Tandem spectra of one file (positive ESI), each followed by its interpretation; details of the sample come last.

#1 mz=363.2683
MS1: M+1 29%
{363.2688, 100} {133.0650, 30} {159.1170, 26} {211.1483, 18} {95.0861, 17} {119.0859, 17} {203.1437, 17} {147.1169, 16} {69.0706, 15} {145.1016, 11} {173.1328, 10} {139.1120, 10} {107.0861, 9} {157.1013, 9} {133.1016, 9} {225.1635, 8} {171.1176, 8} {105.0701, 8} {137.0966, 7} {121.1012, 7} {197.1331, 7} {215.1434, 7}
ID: Ion C26H35O+, likely [M+H]+ of C26H34O; structure open. (p = 0.80). Retention 6.6 min.
Assigned peaks: 69.0706 C5H9+; 95.0861 C7H11+; 105.0701 C8H9+; 107.0861 C8H11+; 119.0859 C9H11+; 121.1012 C9H13+; 133.0650 C9H9O+; 133.1016 C10H13+; 137.0966 C9H13O+; 139.1120 C9H15O+; 145.1016 C11H13+; 147.1169 C11H15+; 157.1013 C12H13+; 159.1170 C12H15+; 171.1176 C13H15+; 173.1328 C13H17+; 197.1331 C15H17+; 203.1437 C14H19O+; 211.1483 C16H19+; 215.1434 C15H19O+; 363.2688 C26H35O+ precursor
Ranked candidates: 0.17 C=CC(C)=CC=CC=C(C)C=CC=C(C)C=CC1=C(C)C(=O)CCC1(C)C as [M+H]+ (in silico); 0.04 C=CC(C)=CC=CC=C(C)C=CC=C(C)C=CC12OC1(C)CC(O)CC2(C)C as [M+H-H2O]+; 0.79 something else

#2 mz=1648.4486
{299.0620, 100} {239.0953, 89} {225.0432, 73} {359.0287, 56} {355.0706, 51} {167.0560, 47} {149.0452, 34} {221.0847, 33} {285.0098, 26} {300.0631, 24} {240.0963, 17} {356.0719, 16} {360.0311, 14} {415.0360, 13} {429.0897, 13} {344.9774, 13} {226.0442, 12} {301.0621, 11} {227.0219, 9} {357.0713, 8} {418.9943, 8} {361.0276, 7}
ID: Likely siloxane background ion. (p = 0.95). Retention 6.7 min.

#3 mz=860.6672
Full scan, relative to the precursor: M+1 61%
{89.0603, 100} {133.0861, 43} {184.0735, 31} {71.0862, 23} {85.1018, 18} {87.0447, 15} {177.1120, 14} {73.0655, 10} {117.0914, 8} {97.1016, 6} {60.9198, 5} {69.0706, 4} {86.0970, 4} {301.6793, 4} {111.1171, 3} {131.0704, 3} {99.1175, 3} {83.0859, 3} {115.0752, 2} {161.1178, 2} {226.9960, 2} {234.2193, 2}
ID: Low-mass fragments fit 133.0861 C6H13O3+, 117.0914 C6H13O2+, 97.1016 C7H13+, 89.0603 C4H9O2+, 87.0447 C4H7O2+, 85.1018 C6H13+, 73.0655 C4H9O+, 71.0862 C5H11+. Often a marker: 133.0861 (polyethylene glycol unit), 89.0603 (polyethylene glycol unit); isomers are possible. No confident formula. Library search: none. Retention 6.6 min.

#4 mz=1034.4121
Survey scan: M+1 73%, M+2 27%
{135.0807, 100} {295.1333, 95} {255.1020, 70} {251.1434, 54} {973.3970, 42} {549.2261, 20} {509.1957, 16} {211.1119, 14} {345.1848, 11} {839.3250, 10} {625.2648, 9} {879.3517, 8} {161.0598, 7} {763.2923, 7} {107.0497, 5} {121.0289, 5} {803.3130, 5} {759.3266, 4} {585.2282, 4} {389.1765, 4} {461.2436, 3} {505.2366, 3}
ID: Low-mass fragments fit 135.0807 C9H11O+, 107.0497 C7H7O+. No confident formula. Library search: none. Retention 6.6 min.

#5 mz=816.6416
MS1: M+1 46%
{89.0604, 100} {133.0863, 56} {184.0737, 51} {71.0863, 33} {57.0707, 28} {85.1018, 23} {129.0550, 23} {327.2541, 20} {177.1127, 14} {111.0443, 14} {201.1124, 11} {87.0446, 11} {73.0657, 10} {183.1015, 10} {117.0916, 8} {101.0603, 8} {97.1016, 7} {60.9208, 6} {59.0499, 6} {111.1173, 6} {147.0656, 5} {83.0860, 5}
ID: Low-mass fragments fit 133.0863 C6H13O3+, 129.0550 C6H9O3+, 117.0916 C6H13O2+, 111.1173 C8H15+, 111.0443 C6H7O2+, 101.0603 C5H9O2+, 97.1016 C7H13+, 89.0604 C4H9O2+, 87.0446 C4H7O2+, 85.1018 C6H13+, 83.0860 C6H11+, 71.0863 C5H11+, 59.0499 C3H7O+, 57.0707 C4H9+. Often a marker: 133.0863 (polyethylene glycol unit), 89.0604 (polyethylene glycol unit); isomers are possible. No confident formula. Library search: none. Retention 6.7 min.

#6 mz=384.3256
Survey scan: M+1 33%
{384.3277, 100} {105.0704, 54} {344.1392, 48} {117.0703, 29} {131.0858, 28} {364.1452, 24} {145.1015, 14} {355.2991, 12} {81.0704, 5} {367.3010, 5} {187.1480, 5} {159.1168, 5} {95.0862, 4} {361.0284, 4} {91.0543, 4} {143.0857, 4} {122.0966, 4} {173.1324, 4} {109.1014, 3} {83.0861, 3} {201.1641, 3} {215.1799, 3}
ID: Tentative composition C26H42NO+. (p = 0.76). Retention 6.8 min.
Assigned peaks: 81.0704 C6H9+; 83.0861 C6H11+; 91.0543 C7H7+; 95.0862 C7H11+; 105.0704 C8H9+; 109.1014 C8H13+; 117.0703 C9H9+; 122.0966 C8H12N+; 131.0858 C10H11+; 143.0857 C11H11+; 145.1015 C11H13+; 159.1168 C12H15+; 173.1324 C13H17+; 187.1480 C14H19+; 201.1641 C15H21+; 215.1799 C16H23+; 367.3010 C26H39O+; 384.3277 C26H42NO+ precursor

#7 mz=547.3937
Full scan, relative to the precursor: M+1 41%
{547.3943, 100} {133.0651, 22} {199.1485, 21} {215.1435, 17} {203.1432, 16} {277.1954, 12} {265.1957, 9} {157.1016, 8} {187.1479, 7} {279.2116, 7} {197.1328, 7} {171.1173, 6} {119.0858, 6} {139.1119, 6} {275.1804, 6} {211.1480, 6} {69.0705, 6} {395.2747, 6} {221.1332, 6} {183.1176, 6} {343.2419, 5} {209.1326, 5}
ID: Ion C40H51O+, likely [M+H]+ of C40H50O; structure open. Class: Prenol lipids. (p = 0.73). Retention 6.6 min.
Assigned peaks: 69.0705 C5H9+; 119.0858 C9H11+; 133.0651 C9H9O+; 139.1119 C9H15O+; 157.1016 C12H13+; 171.1173 C13H15+; 183.1176 C14H15+; 197.1328 C15H17+; 199.1485 C15H19+; 203.1432 C14H19O+; 209.1326 C16H17+; 211.1480 C16H19+; 215.1435 C15H19O+; 221.1332 C17H17+; 265.1957 C20H25+; 275.1804 C21H23+; 277.1954 C21H25+; 279.2116 C21H27+; 395.2747 C30H35+; 547.3943 C40H51O+ precursor

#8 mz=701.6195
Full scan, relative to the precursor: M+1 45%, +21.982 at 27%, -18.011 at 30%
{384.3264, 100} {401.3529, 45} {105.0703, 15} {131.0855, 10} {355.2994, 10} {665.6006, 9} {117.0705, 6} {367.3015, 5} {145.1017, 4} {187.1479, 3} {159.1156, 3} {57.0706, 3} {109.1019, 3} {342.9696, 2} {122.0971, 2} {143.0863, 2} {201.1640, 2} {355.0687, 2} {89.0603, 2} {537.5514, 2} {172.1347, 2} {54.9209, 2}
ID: Tentative composition C44H81N2O4+. Class: Fatty Acyls. (p = 0.67). Retention 6.8 min.
Assigned peaks: 105.0703 C8H9+; 117.0705 C9H9+; 131.0855 C10H11+; 145.1017 C11H13+; 367.3015 C26H39O+; 665.6006 C44H77N2O2+
Ranked candidates for C44H80N2O4 [M+H]+: 0.43 CCCCCCC(O)CCCCCCCCCCC(=O)NCc1cccc(CNC(=O)CCCCCCCCCCC(O)CCCCCC)c1; 0.57 something else

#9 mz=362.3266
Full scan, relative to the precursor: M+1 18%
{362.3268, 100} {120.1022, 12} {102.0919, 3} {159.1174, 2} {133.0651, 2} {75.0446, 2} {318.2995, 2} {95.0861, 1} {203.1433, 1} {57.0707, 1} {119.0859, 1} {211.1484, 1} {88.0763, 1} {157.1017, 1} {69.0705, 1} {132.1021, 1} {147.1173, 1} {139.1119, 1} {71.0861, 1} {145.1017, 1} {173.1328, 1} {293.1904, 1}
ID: Tentative composition C20H44NO4+. (p = 0.70). Retention 6.5 min.
Assigned peaks: 57.0707 C4H9+; 69.0705 C5H9+; 71.0861 C5H11+; 75.0446 C3H7O2+; 88.0763 C4H10NO+; 95.0861 C7H11+; 102.0919 C5H12NO+; 119.0859 C9H11+; 120.1022 C5H14NO2+; 132.1021 C6H14NO2+; 139.1119 C9H15O+; 145.1017 C11H13+; 147.1173 C11H15+; 159.1174 C12H15+; 173.1328 C13H17+; 362.3268 C20H44NO4+ precursor
Ranked candidates for C20H44NO4 [M]+: 0.24 CCCCCCCCCCCCOCC(O)C[N+](C)(CCO)CCO; 0.76 something else

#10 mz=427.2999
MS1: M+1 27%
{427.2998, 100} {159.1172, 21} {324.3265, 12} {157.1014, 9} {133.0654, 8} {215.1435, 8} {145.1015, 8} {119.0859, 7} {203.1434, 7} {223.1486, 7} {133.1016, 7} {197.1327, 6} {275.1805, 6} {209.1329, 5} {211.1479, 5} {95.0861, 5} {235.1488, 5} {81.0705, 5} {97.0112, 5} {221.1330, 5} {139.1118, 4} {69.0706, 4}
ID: Low-mass fragments fit 159.1172 C12H15+, 157.1014 C12H13+, 145.1015 C11H13+, 133.1016 C10H13+, 119.0859 C9H11+, 95.0861 C7H11+, 81.0705 C6H9+, 69.0706 C5H9+. No confident formula. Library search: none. Retention 6.5 min.

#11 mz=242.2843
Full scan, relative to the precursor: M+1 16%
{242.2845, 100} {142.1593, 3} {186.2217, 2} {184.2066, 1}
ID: [M]+ of C16H36N; best candidate, uncertain: Tetrabutylammonium, CCCC[N+](CCCC)(CCCC)CCCC. Class: Organonitrogen compounds. (p = 0.54). Retention 6.8 min.
Assigned peaks: 142.1593 C9H20N+; 184.2066 C12H26N+; 186.2217 C12H28N+; 242.2845 C16H36N+ precursor
Ranked candidates for C16H36N [M]+: 0.54 Tetrabutylammonium, CCCC[N+](CCCC)(CCCC)CCCC; 0.46 something else

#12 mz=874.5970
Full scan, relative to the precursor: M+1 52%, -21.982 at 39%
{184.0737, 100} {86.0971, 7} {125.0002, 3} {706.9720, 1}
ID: Probably PC 42:8;O, C50H84NO9P, as [M+H]+. (p = 0.83). Retention 6.7 min.
Assigned peaks: 86.0971 C5H12N+; 184.0737 C5H15NO4P+

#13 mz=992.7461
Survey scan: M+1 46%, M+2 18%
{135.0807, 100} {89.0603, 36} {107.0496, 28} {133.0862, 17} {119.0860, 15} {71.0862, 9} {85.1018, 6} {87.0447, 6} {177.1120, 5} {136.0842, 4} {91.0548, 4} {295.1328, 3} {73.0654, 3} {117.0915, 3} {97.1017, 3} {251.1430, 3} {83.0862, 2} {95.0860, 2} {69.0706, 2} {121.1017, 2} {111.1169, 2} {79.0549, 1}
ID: Tentative composition C50H106NO17+. The call may need more than this one scan. (p = 0.77). Retention 6.5 min.
Assigned peaks: 71.0862 C5H11+; 85.1018 C6H13+; 87.0447 C4H7O2+; 89.0603 C4H9O2+; 107.0496 C7H7O+; 119.0860 C9H11+; 133.0862 C6H13O3+; 135.0807 C9H11O+; 177.1120 C8H17O4+
Ranked candidates for C50H102O17 [M+NH4]+: 0.37 CCCCCCCCCCCCCCCCCCOCCOCCOCCOCCOCCOCCOCCOCCOCCOCCOCCOCCOCCOCCOCCOCCO; 0.03 CC(C)CCCCCCCCCCCCCCCOCCOCCOCCOCCOCCOCCOCCOCCOCCOCCOCCOCCOCCOCCOCCOCCO; 0.60 something else

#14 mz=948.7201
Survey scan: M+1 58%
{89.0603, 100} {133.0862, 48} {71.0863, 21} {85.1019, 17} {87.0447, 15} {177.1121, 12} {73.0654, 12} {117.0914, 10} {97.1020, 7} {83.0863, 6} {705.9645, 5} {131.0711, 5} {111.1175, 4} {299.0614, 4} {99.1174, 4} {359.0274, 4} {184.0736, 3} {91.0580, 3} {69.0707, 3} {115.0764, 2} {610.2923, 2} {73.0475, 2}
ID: Ion C48H102NO16+, likely [M+NH4]+ of C48H98O16; structure open. (p = 0.86). Retention 6.5 min.
Assigned peaks: 71.0863 C5H11+; 73.0654 C4H9O+; 83.0863 C6H11+; 85.1019 C6H13+; 87.0447 C4H7O2+; 89.0603 C4H9O2+; 97.1020 C7H13+; 111.1175 C8H15+; 117.0914 C6H13O2+; 131.0711 C6H11O3+; 133.0862 C6H13O3+; 177.1121 C8H17O4+
Ranked candidates for C48H98O16 [M+NH4]+: 0.48 CCCCCCCCCCCCCCCCCCOCCOCCOCCOCCOCCOCCOCCOCCOCCOCCOCCOCCOCCOCCOCCO; 0.52 something else

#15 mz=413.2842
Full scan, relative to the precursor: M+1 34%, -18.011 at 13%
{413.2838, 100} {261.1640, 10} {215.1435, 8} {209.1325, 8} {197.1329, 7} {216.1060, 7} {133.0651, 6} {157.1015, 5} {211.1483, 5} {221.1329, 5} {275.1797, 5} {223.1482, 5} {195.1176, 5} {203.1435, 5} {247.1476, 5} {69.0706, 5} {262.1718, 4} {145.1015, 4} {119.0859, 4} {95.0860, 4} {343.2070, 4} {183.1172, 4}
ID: Low-mass fragments fit 157.1015 C12H13+, 145.1015 C11H13+, 119.0859 C9H11+, 95.0860 C7H11+, 69.0706 C5H9+. No confident formula. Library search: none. Retention 6.6 min.

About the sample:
Organism: Danio rerio
Mass spectrometer: Thermo Q Exactive HF-X Orbitrap
Preparation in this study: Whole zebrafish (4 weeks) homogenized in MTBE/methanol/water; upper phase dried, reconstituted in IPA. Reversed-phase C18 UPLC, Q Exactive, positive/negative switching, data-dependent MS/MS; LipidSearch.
Genotype: tango2 mutant
Time: 4 weeks
Material: muscle
Method: reversed phase C18, positive/negative switching, lipidomics
Run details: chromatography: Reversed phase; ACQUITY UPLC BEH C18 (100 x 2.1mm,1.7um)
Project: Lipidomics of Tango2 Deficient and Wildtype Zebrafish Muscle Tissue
